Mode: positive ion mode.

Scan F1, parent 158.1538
[57.071, 3] <C4H9+>, [58.066, 1] <C3H8N+>
[58.955, 1], [59.050, 1]
[72.045, 1] <C3H6NO+ (C6H14 lost)>, [102.092, 21] <C5H12NO+ (C4H8 lost)>
[108.878, 1], [158.154, 100] <C9H20NO+ precursor>
Assignment: Likely formula C9H19NO ([M+H]+, ion C9H20NO+). Confidence 0.83. Retention time: 14.6 min.

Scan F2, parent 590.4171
[67.055, 23] <C5H7+>, [81.070, 41] <C6H9+>
[83.086, 23] <C6H11+>, [95.086, 39] <C7H11+>
[97.101, 23] <C7H13+>, [109.101, 24] <C8H13+>
[129.055, 100] <C6H9O3+>, [133.101, 31] <C10H13+>
[357.351, 31], [449.397, 42]
Assignment: Best ion formula, uncertain: C31H61NO7P+. Class: Glycerophospholipids. Confidence 0.90. Retention time: 14.6 min.

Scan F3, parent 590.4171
[71.086, 20] <C5H11+>, [81.071, 34] <C6H9+>
[83.086, 33] <C6H11+>, [95.086, 40] <C7H11+>
[109.101, 23] <C8H13+>, [121.101, 28] <C9H13+>
[129.055, 100] <C6H9O3+>, [133.101, 27] <C10H13+>
[357.351, 40] <C26H45+>, [449.397, 54]
Assignment: Best ion formula, uncertain: C31H61NO7P+. Confidence 0.90. Retention time: 14.6 min.

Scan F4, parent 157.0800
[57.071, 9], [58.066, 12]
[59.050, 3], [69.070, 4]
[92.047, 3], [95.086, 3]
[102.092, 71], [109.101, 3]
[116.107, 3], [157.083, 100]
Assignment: By mass alone: 69.070 C5H9+, 58.066 C3H8N+, 57.071 C4H9+. Retention time: 14.7 min.

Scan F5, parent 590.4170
[81.070, 42] <C6H9+>, [83.086, 31] <C6H11+>
[95.086, 36] <C7H11+>, [97.101, 22] <C7H13+>
[109.102, 24] <C8H13+>, [121.101, 21] <C9H13+>
[129.055, 100] <C6H9O3+>, [133.101, 24] <C10H13+>
[357.350, 41], [449.397, 43]
Assignment: Best ion formula, uncertain: C31H61NO7P+. Class: Glycerophospholipids. Confidence 0.90. Retention time: 14.7 min.

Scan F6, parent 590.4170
[67.055, 22] <C5H7+>, [81.071, 31] <C6H9+>
[83.086, 25] <C6H11+>, [95.086, 36] <C7H11+>
[97.101, 20] <C7H13+>, [109.101, 22] <C8H13+>
[129.055, 100] <C6H9O3+>, [133.101, 32] <C10H13+>
[357.350, 37], [449.398, 49]
Assignment: Best ion formula, uncertain: C31H61NO7P+. Class: Glycerophospholipids. Confidence 0.90. Retention time: 14.7 min.

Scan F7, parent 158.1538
[57.071, 4] <C4H9+>, [58.066, 2] <C3H8N+>
[59.050, 1], [69.071, 1] <C5H9+ (C4H11NO lost)>
[76.912, 1], [79.897, 1]
[102.092, 26] <C5H12NO+ (C4H8 lost)>, [130.049, 1]
[156.138, 1], [158.154, 100] <C9H20NO+ precursor>
Assignment: Likely formula C9H19NO ([M+H]+, ion C9H20NO+). Confidence 0.83. Retention time: 14.7 min.

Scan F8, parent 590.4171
[67.055, 21] <C5H7+>, [81.070, 46] <C6H9+>
[83.086, 27] <C6H11+>, [95.086, 35] <C7H11+>
[109.101, 29] <C8H13+>, [121.101, 27] <C9H13+>
[129.055, 100] <C6H9O3+>, [133.101, 32] <C10H13+>
[357.350, 33], [449.398, 40] <C29H53O3+>
Assignment: Best ion formula, uncertain: C31H61NO7P+. Class: Glycerophospholipids. Confidence 0.90. Retention time: 14.7 min.

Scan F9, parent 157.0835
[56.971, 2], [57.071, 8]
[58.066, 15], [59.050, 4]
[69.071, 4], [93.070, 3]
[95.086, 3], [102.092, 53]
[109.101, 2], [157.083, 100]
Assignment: By mass alone: 59.050 C3H7O+, 57.071 C4H9+. Retention time: 14.7 min.

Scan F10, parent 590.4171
[67.055, 23] <C5H7+>, [81.070, 40] <C6H9+>
[83.086, 33] <C6H11+>, [95.086, 46] <C7H11+>
[109.101, 29] <C8H13+>, [121.101, 33] <C9H13+>
[129.055, 100] <C6H9O3+>, [133.101, 31] <C10H13+>
[357.352, 40] <C26H45+>, [449.398, 50] <C29H53O3+>
Assignment: Best ion formula, uncertain: C31H61NO7P+. Class: Glycerophospholipids. Confidence 0.90. Retention time: 14.7 min.

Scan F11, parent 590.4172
[67.055, 25] <C5H7+>, [81.070, 27] <C6H9+>
[83.086, 27] <C6H11+>, [95.086, 40] <C7H11+>
[109.101, 23] <C8H13+>, [121.101, 24] <C9H13+>
[129.055, 100] <C6H9O3+>, [133.101, 35] <C10H13+>
[357.350, 43], [449.398, 37] <C29H53O3+>
Assignment: Best ion formula, uncertain: C31H61NO7P+. Class: Glycerophospholipids. Confidence 0.90. Retention time: 14.7 min.

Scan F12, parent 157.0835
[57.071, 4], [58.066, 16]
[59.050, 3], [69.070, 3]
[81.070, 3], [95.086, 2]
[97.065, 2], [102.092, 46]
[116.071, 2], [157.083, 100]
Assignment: By mass alone: 59.050 C3H7O+, 57.071 C4H9+. Retention time: 14.7 min.

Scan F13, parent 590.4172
[81.070, 33] <C6H9+>, [83.086, 26] <C6H11+>
[95.086, 30] <C7H11+>, [97.102, 20] <C7H13+>
[109.101, 26] <C8H13+>, [121.101, 19] <C9H13+>
[129.055, 100] <C6H9O3+>, [133.101, 28] <C10H13+>
[357.350, 36], [449.398, 47] <C29H53O3+>
Assignment: Best ion formula, uncertain: C31H61NO7P+. Class: Glycerophospholipids. Confidence 0.90. Retention time: 14.7 min.

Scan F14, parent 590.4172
[67.055, 24] <C5H7+>, [81.070, 33] <C6H9+>
[83.086, 21] <C6H11+>, [95.086, 32] <C7H11+>
[109.101, 23] <C8H13+>, [121.101, 25] <C9H13+>
[129.055, 100] <C6H9O3+>, [133.101, 33] <C10H13+>
[357.351, 36] <C26H45+>, [449.397, 40]
Assignment: Best ion formula, uncertain: C31H61NO7P+. Class: Glycerophospholipids. Confidence 0.90. Retention time: 14.7 min.

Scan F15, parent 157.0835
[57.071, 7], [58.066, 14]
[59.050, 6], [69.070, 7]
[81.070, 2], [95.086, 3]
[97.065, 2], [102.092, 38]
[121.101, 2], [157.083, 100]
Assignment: By mass alone: 59.050 C3H7O+, 57.071 C4H9+. Retention time: 14.7 min.

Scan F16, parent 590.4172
[81.070, 38] <C6H9+>, [83.086, 27] <C6H11+>
[95.086, 35] <C7H11+>, [109.101, 29] <C8H13+>
[119.086, 23] <C9H11+>, [121.101, 29] <C9H13+>
[129.055, 100] <C6H9O3+>, [133.101, 35] <C10H13+>
[357.350, 41], [449.399, 47] <C29H53O3+>
Assignment: Best ion formula, uncertain: C31H61NO7P+. Confidence 0.90. Retention time: 14.7 min.

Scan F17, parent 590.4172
[67.055, 26] <C5H7+>, [81.070, 39] <C6H9+>
[83.086, 28] <C6H11+>, [95.086, 48] <C7H11+>
[97.102, 23] <C7H13+>, [121.102, 29] <C9H13+>
[129.055, 100] <C6H9O3+>, [133.101, 34] <C10H13+>
[357.350, 35], [449.398, 42] <C29H53O3+>
Assignment: Best ion formula, uncertain: C31H61NO7P+. Class: Glycerophospholipids. Confidence 0.90. Retention time: 14.7 min.

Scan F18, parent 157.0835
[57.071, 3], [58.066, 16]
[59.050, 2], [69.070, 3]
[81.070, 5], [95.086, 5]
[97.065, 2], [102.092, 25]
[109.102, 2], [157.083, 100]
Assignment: By mass alone: 59.050 C3H7O+, 57.071 C4H9+. Retention time: 14.7 min.

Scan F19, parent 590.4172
[67.055, 25] <C5H7+>, [81.071, 30] <C6H9+>
[83.086, 21] <C6H11+>, [95.086, 40] <C7H11+>
[97.102, 21] <C7H13+>, [109.102, 24] <C8H13+>
[129.055, 100] <C6H9O3+>, [133.101, 22] <C10H13+>
[357.349, 31], [449.400, 45] <C29H53O3+>
Assignment: Best ion formula, uncertain: C31H61NO7P+. Class: Glycerophospholipids. Confidence 0.90. Retention time: 14.7 min.

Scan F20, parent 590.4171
[67.055, 22] <C5H7+>, [81.070, 42] <C6H9+>
[83.086, 26] <C6H11+>, [95.086, 37] <C7H11+>
[109.102, 25] <C8H13+>, [119.086, 24] <C9H11+>
[129.055, 100] <C6H9O3+>, [133.101, 32] <C10H13+>
[357.350, 39], [449.398, 48] <C29H53O3+>
Assignment: Best ion formula, uncertain: C31H61NO7P+. Class: Glycerophospholipids. Confidence 0.90. Retention time: 14.7 min.

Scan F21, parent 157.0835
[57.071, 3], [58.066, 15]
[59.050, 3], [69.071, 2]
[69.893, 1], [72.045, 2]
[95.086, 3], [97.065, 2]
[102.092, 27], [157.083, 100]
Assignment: By mass alone: 59.050 C3H7O+, 57.071 C4H9+. Retention time: 14.7 min.

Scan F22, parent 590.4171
[81.070, 41] <C6H9+>, [83.086, 30] <C6H11+>
[95.086, 44] <C7H11+>, [97.102, 24] <C7H13+>
[109.102, 22] <C8H13+>, [121.101, 28] <C9H13+>
[129.055, 100] <C6H9O3+>, [133.101, 30] <C10H13+>
[357.351, 31] <C26H45+>, [449.398, 49] <C29H53O3+>
Assignment: Best ion formula, uncertain: C31H61NO7P+. Class: Glycerophospholipids. Confidence 0.90. Retention time: 14.8 min.

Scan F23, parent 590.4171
[81.070, 40] <C6H9+>, [83.086, 25] <C6H11+>
[95.086, 45] <C7H11+>, [97.102, 29] <C7H13+>
[109.101, 29] <C8H13+>, [119.086, 25] <C9H11+>
[121.101, 28] <C9H13+>, [129.055, 100] <C6H9O3+>
[133.101, 37] <C10H13+>, [449.397, 39]
Assignment: Best ion formula, uncertain: C31H61NO7P+. Class: Glycerophospholipids. Confidence 0.90. Retention time: 14.8 min.

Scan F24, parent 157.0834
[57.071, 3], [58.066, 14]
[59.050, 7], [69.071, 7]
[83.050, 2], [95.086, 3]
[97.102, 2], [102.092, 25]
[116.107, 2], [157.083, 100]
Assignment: Best ion formula, uncertain: C6H14NaO3+. The call may need more than this one scan. Retention time: 14.8 min.

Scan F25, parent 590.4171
[67.055, 21] <C5H7+>, [81.070, 36] <C6H9+>
[83.086, 27] <C6H11+>, [95.086, 37] <C7H11+>
[97.101, 21] <C7H13+>, [109.101, 29] <C8H13+>
[129.055, 100] <C6H9O3+>, [133.101, 27] <C10H13+>
[357.350, 39], [449.397, 41]
Assignment: Best ion formula, uncertain: C31H61NO7P+. Confidence 0.90. Retention time: 14.8 min.

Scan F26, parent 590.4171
[57.071, 23] <C4H9+>, [81.070, 38] <C6H9+>
[83.086, 24] <C6H11+>, [95.086, 35] <C7H11+>
[109.101, 27] <C8H13+>, [121.101, 30] <C9H13+>
[129.055, 100] <C6H9O3+>, [133.101, 31] <C10H13+>
[357.350, 39], [449.398, 44] <C29H53O3+>
Assignment: Likely formula C31H60NO7P ([M+H]+, ion C31H61NO7P+). Class: Glycerophospholipids. Confidence 0.90. Retention time: 14.8 min.

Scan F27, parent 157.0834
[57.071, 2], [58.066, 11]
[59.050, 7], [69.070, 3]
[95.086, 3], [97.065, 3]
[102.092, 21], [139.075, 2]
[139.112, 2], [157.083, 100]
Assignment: Best ion formula, uncertain: C6H14NaO3+. The call may need more than this one scan. Retention time: 14.8 min.

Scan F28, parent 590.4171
[67.055, 24] <C5H7+>, [81.070, 44] <C6H9+>
[83.086, 33] <C6H11+>, [95.086, 36] <C7H11+>
[97.102, 29] <C7H13+>, [121.101, 25] <C9H13+>
[129.055, 100] <C6H9O3+>, [133.102, 25] <C10H13+>
[357.350, 42], [449.398, 45] <C29H53O3+>
Assignment: Best ion formula, uncertain: C31H61NO7P+. Confidence 0.90. Retention time: 14.8 min.

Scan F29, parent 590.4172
[67.055, 26] <C5H7+>, [81.070, 43] <C6H9+>
[83.086, 24] <C6H11+>, [95.086, 39] <C7H11+>
[97.102, 26] <C7H13+>, [109.101, 24] <C8H13+>
[129.055, 100] <C6H9O3+>, [133.101, 36] <C10H13+>
[357.352, 30] <C26H45+>, [449.397, 56]
Assignment: Best ion formula, uncertain: C31H61NO7P+. Confidence 0.90. Retention time: 14.8 min.

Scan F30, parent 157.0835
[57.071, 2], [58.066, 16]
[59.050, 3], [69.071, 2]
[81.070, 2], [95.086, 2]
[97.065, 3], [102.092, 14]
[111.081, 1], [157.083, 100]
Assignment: By mass alone: 59.050 C3H7O+, 57.071 C4H9+. Retention time: 14.8 min.

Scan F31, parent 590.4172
[81.070, 38] <C6H9+>, [83.086, 28] <C6H11+>
[95.086, 41] <C7H11+>, [97.102, 23] <C7H13+>
[109.102, 23] <C8H13+>, [121.101, 27] <C9H13+>
[129.055, 100] <C6H9O3+>, [133.101, 32] <C10H13+>
[357.350, 37], [449.399, 43] <C29H53O3+>
Assignment: Best ion formula, uncertain: C31H61NO7P+. Confidence 0.90. Retention time: 14.8 min.

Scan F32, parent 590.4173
[67.055, 23] <C5H7+>, [81.070, 34] <C6H9+>
[83.086, 27] <C6H11+>, [95.086, 32] <C7H11+>
[109.101, 25] <C8H13+>, [121.101, 27] <C9H13+>
[129.055, 100] <C6H9O3+>, [133.101, 24] <C10H13+>
[357.351, 32] <C26H45+>, [449.398, 47] <C29H53O3+>
Assignment: Likely formula C31H60NO7P ([M+H]+, ion C31H61NO7P+). Class: Glycerophospholipids. Confidence 0.90. Retention time: 14.8 min.

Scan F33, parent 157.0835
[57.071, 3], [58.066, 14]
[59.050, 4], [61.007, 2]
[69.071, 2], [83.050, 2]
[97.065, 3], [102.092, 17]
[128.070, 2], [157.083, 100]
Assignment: By mass alone: 83.050 C5H7O+, 59.050 C3H7O+, 57.071 C4H9+. Retention time: 14.8 min.

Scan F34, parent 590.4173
[67.055, 24] <C5H7+>, [81.071, 32] <C6H9+>
[83.086, 28] <C6H11+>, [95.086, 40] <C7H11+>
[97.102, 23] <C7H13+>, [109.101, 23] <C8H13+>
[129.055, 100] <C6H9O3+>, [133.101, 32] <C10H13+>
[357.352, 38] <C26H45+>, [449.398, 54] <C29H53O3+>
Assignment: Best ion formula, uncertain: C31H61NO7P+. Confidence 0.90. Retention time: 14.8 min.

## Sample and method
Acquired on: Q Exactive
Preparation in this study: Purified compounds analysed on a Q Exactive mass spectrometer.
This injection: method: Q Exactive; material: cyclotheonamide; run type: standard
Project: Theonella swinhoei standards
